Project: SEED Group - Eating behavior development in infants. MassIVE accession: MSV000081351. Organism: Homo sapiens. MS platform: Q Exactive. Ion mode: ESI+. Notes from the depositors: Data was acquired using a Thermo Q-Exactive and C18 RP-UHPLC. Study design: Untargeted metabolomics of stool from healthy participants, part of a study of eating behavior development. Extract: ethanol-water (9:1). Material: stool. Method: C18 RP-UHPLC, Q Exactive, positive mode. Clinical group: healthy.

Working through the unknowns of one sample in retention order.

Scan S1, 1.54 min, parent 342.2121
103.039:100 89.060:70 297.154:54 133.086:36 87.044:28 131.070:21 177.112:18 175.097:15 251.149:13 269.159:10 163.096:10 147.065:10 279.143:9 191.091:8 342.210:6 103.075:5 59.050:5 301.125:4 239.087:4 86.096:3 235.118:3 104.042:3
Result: [M+NH4]+ of C14H28O8; a weak lead is CCOC(=O)COCCOCCOCCOCCOCCO or something close to it. (p = 0.51).
Assigned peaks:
- 59.050: C3H7O+
- 87.044: C4H7O2+
- 89.060: C4H9O2+
- 103.039: C4H7O3+
- 103.075: C5H11O2+
- 131.070: C6H11O3+
- 147.065: C6H11O4+
- 163.096: C7H15O4+
- 175.097: C8H15O4+
- 177.112: C8H17O4+
- 251.149: C11H23O6+
- 269.159: C11H25O7+
- 279.143: C12H23O7+
- 297.154: C12H25O8+
- 342.210: precursor
Ranked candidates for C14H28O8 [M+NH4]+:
- CCOC(=O)COCCOCCOCCOCCOCCO (42%)
- other (58%)

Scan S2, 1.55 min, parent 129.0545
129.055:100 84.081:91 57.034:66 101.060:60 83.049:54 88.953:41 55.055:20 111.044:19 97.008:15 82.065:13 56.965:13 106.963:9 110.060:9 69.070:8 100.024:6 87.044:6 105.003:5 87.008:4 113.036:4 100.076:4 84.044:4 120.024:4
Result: Precursor loses H2O to 111.044, CO to 101.060, CH2O2 to 83.049, C2H2O3 to 55.055. By mass alone: 111.044 C6H7O2+, 101.060 C5H9O2+, 87.044 C4H7O2+, 83.049 C5H7O+, 69.070 C5H9+, 57.034 C3H5O+, 55.055 C4H7+.

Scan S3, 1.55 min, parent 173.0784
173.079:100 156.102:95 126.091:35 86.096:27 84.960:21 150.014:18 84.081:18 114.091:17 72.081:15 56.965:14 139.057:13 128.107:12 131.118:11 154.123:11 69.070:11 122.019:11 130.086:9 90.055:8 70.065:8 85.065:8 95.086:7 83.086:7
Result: By mass alone: 70.065 C4H8N+.

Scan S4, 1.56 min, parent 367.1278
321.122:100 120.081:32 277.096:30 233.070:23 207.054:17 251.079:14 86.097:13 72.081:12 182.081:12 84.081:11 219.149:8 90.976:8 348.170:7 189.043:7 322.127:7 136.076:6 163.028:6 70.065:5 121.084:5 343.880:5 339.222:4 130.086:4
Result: Precursor loses CH2O2 to 321.122. By mass alone: 136.076 C8H10NO+, 120.081 C8H10N+, 86.097 C5H12N+, 84.081 C5H10N+, 72.081 C4H10N+, 70.065 C4H8N+.

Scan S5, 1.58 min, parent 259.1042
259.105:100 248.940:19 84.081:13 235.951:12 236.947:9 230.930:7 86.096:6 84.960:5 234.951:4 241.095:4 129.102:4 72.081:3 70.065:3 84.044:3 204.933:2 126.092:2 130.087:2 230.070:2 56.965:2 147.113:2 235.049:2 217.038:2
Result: Best ion formula, uncertain: C12H16N2NaO3+. This ion alone may not settle the call.

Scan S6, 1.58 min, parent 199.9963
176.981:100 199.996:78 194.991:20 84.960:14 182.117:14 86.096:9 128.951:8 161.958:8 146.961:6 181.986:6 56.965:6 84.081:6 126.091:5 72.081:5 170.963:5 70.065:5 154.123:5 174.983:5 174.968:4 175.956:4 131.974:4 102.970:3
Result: Likely inorganic or metal-containing ion. (p = 0.80)

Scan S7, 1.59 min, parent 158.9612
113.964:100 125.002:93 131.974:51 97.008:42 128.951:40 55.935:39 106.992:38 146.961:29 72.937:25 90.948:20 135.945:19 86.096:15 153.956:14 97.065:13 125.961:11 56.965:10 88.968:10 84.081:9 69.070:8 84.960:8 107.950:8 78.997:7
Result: Likely inorganic or metal-containing ion. (p = 0.80)

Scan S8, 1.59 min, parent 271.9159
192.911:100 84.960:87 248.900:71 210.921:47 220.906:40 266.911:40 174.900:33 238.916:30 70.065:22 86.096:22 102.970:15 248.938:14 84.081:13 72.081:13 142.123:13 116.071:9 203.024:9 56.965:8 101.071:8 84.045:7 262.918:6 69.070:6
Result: Likely inorganic or metal-containing ion. (p = 0.80)

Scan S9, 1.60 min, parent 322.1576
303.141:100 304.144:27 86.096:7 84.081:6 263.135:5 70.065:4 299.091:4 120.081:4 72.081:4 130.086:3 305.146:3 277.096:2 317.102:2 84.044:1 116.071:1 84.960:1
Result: Best ion formula, uncertain: C19H20N3O2+.

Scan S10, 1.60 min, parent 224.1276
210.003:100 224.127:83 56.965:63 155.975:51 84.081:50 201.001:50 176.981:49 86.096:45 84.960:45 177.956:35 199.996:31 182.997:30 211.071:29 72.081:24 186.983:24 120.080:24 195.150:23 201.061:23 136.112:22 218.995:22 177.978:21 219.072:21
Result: Best ion formula, uncertain: C12H18NO3+. Much of the strong signal is not assigned to this ion.

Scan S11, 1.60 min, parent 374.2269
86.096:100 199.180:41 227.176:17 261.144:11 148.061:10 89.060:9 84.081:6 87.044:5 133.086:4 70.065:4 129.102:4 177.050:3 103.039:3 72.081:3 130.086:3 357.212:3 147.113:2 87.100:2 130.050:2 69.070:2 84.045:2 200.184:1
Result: [M+H]+ of C17H31N3O6; a weak lead is Ile-Ile-Glu, CCC(C)C(N)C(=O)NC(C(=O)NC(CCC(=O)O)C(=O)O)C(C)CC or something close to it. (p = 0.51).
Assigned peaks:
- 84.081: C5H10N+
- 86.096: C5H12N+
- 87.044: C4H7O2+
- 89.060: C4H9O2+
- 148.061: C5H10NO4+
- 199.180: C11H23N2O+
- 227.176: C12H23N2O2+
- 261.144: C11H21N2O5+
Ranked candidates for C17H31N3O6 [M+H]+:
- Ile-Ile-Glu, CCC(C)C(N)C(=O)NC(C(=O)NC(CCC(=O)O)C(=O)O)C(C)CC (16%)
- Leu-Leu-Glu, CC(C)CC(N)C(=O)NC(CC(C)C)C(=O)NC(CCC(=O)O)C(=O)O (10%)
- Ile-Leu-Glu, CCC(C)C(N)C(=O)NC(CC(C)C)C(=O)NC(CCC(=O)O)C(=O)O (7%)
- Leu-Ile-Glu, CCC(C)C(NC(=O)C(N)CC(C)C)C(=O)NC(CCC(=O)O)C(=O)O (5%)
- other (62%)

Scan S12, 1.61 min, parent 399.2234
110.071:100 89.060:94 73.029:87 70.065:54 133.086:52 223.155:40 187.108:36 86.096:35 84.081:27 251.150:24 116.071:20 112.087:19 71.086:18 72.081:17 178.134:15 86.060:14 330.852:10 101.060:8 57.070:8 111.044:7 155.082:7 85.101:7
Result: By mass alone: 116.071 C5H10NO2+, 112.087 C5H10N3+, 111.044 C6H7O2+, 110.071 C5H8N3+, 101.060 C5H9O2+, 89.060 C4H9O2+, 86.096 C5H12N+, 86.060 C4H8NO+, 85.101 C6H13+, 84.081 C5H10N+, 73.029 C3H5O2+, 72.081 C4H10N+, 71.086 C5H11+, 70.065 C4H8N+, 57.070 C4H9+. Candidate ion formulas, none certain: C18H31N4O6+ 0.26.

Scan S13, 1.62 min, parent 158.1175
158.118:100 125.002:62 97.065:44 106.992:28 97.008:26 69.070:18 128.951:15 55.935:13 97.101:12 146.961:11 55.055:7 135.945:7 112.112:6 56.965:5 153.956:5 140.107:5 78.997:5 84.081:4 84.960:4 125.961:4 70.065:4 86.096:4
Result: Ion formula C8H16NO2+; adduct and structure open. A better scan would help confirm this.

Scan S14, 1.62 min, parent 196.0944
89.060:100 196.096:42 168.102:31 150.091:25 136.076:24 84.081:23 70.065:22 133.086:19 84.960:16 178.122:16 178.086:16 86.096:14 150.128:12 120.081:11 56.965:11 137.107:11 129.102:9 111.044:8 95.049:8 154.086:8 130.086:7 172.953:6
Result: Likely formula C8H15NO3 ([M+Na]+, ion C8H15NNaO3+). This ion alone may not settle the call. (p = 0.85).
Assigned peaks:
- 70.065: C4H8N+
- 84.081: C5H10N+
- 86.096: C5H12N+
- 89.060: C4H9O2+
- 95.049: C6H7O+
- 111.044: C6H7O2+
- 120.081: C8H10N+
- 130.086: C6H12NO2+
- 136.076: C8H10NO+
- 154.086: C8H12NO2+
- 196.096: precursor

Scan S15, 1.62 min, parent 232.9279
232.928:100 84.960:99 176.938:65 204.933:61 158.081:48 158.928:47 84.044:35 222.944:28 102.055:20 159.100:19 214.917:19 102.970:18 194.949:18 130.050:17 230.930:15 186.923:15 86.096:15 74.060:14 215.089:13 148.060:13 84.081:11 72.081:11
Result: Precursor loses H2O to 214.917, CO to 204.933, CH2O2 to 186.923, C2H2O3 to 158.928.

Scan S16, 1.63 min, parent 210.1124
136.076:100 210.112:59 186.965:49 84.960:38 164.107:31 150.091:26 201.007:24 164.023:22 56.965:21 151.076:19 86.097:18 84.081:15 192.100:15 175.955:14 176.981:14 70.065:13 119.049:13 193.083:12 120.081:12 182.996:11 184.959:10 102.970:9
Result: Tentatively Tyrosine ethyl ester, CCOC(=O)C(N)Cc1ccc(O)cc1 (C11H15NO3, [M+H]+). (p = 0.57).
Assigned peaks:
- 70.065: C4H8N+
- 84.081: C5H10N+
- 86.097: C5H12N+
- 119.049: C8H7O+
- 120.081: C8H10N+
- 136.076: C8H10NO+
- 150.091: C9H12NO+
- 151.076: C9H11O2+
- 164.107: C10H14NO+
- 210.112: precursor
Ranked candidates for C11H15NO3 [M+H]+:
- Tyrosine ethyl ester, CCOC(=O)C(N)Cc1ccc(O)cc1 (57%)
- other (43%)

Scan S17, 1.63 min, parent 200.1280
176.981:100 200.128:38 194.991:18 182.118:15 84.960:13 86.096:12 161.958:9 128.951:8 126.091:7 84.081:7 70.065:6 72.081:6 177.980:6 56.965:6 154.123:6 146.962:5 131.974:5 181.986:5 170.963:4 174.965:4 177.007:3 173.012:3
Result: Ion formula C10H18NO3+; adduct and structure open. A better scan would help confirm this.

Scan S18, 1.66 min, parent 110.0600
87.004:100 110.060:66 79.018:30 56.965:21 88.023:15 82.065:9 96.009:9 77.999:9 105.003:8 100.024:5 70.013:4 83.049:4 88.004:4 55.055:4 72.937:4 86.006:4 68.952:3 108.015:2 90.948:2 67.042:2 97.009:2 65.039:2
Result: Ion formula C6H8NO+; adduct and structure open. Possibly formed in the source. Much of the strong signal is not assigned to this ion.

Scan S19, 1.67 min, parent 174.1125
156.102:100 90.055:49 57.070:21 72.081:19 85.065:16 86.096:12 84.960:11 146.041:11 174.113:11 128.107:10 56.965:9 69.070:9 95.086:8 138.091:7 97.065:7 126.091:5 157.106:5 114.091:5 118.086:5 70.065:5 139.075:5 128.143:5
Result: Likely formula C8H15NO3 ([M+H]+, ion C8H16NO3+). Class: Carboxylic acids and derivatives. A better scan would help confirm this. (p = 0.92).
Assigned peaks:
- 57.070: C4H9+
- 69.070: C5H9+
- 70.065: C4H8N+
- 72.081: C4H10N+
- 85.065: C5H9O+
- 86.096: C5H12N+
- 90.055: C3H8NO2+
- 95.086: C7H11+
- 97.065: C6H9O+
- 114.091: C6H12NO+
- 118.086: C5H12NO2+
- 126.091: C7H12NO+
- 128.107: C7H14NO+
- 138.091: C8H12NO+
- 139.075: C8H11O2+
- 156.102: C8H14NO2+
- 174.113: precursor
Ranked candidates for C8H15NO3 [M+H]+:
- 2-(propanoylamino)pentanoic acid, CCCC(NC(=O)CC)C(=O)O (19%)
- 3-methyl-2-(propanoylamino)butanoic acid, CCC(=O)NC(C(=O)O)C(C)C (4%)
- other (77%)

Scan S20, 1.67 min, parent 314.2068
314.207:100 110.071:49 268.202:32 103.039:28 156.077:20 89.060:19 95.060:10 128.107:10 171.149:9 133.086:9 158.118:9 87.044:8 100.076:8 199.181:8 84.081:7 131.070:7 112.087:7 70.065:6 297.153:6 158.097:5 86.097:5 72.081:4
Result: Best ion formula, uncertain: C15H28N3O4+. (p = 0.50).
Assigned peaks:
- 70.065: C4H8N+
- 72.081: C4H10N+
- 84.081: C5H10N+
- 86.097: C5H12N+
- 87.044: C4H7O2+
- 95.060: C5H7N2+
- 100.076: C5H10NO+
- 103.039: C4H7O3+
- 110.071: C5H8N3+
- 112.087: C5H10N3+
- 128.107: C7H14NO+
- 131.070: C6H11O3+
- 156.077: C6H10N3O2+
- 158.097: C11H12N+
- 158.118: C8H16NO2+
- 171.149: C9H19N2O+
- 199.181: C11H23N2O+
- 268.202: C14H26N3O2+
- 314.207: precursor

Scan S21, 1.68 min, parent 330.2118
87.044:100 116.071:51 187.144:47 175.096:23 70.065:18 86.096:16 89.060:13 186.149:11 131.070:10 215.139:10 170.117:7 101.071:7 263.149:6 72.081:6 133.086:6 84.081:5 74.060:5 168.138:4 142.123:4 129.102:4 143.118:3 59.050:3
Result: Best ion formula, uncertain: C13H32NO8+. A better scan would help confirm this. (p = 0.79).
Assigned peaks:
- 87.044: C4H7O2+
- 89.060: C4H9O2+
- 131.070: C6H11O3+
- 168.138: C10H18NO+
- 170.117: C9H16NO2+
- 175.096: C8H15O4+
- 186.149: C10H20NO2+
- 263.149: C12H23O6+

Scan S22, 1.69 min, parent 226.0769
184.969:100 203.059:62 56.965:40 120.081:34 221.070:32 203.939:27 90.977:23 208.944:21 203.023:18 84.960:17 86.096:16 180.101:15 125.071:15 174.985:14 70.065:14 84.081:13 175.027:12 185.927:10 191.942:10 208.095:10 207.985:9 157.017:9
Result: By mass alone: 125.071 C6H9N2O+.
